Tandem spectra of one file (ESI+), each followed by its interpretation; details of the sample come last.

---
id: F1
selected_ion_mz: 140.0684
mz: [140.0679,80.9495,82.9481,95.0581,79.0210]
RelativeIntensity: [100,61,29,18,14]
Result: The ion is C5H11NNaO2+. Another ion of the same compound would help confirm this. Much of the strong signal is not assigned to this ion. tR 17 s.

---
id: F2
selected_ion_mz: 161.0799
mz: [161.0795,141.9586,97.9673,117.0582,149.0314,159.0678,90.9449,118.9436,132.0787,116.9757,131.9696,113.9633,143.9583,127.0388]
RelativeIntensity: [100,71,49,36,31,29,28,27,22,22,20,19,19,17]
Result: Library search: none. No confident formula. tR 40 s.

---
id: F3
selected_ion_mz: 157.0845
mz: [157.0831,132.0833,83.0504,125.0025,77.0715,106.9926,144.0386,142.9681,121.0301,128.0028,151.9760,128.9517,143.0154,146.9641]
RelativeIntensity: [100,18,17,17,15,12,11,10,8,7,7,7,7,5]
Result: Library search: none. No confident formula. tR 98 s.

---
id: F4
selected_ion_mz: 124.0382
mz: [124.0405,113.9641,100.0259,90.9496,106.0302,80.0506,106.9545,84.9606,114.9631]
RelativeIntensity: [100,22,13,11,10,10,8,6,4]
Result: The ion is C6H6NO2+. This scan alone may not settle the call. tR 118 s.

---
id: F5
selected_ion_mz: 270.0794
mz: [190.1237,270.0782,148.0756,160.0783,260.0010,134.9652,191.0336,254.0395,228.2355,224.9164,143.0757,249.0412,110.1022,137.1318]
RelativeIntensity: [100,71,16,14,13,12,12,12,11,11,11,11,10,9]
assignment: ["C12H16NO+ loss of SO3","C12H16NO4S+ precursor","C9H10NO+ loss of C3H6O3S",null,null,null,"C10H7O4+ loss of C2H9NS",null,null,null,null,null,null,null]
Result: Tentative composition C12H16NO4S+. Estimated probability 0.59. tR 119 s.

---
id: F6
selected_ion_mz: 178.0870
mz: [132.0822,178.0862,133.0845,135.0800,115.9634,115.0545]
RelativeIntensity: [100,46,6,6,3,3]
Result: The ion is C10H12NO2+. This scan alone may not settle the call. tR 129 s.

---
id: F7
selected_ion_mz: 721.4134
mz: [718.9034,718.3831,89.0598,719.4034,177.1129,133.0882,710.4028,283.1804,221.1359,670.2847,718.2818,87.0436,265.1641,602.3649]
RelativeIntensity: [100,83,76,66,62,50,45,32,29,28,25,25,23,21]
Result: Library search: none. No confident formula. tR 136 s.

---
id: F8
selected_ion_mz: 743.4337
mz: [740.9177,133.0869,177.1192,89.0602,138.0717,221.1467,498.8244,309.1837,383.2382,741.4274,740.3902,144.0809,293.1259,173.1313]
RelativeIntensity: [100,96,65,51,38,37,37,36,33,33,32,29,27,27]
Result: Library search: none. No confident formula. tR 137 s.

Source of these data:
Organism or sample type: Mus musculus
Acquired on: Bruker impact HD (Q-TOF)
Preparation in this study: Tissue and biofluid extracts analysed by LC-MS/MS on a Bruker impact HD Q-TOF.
Run details: time: embryonic day 17.5; material: serum; treatment: saline (vehicle control)
Study: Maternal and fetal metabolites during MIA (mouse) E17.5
Keywords: Microbiome, pregnancy, fetomaternal
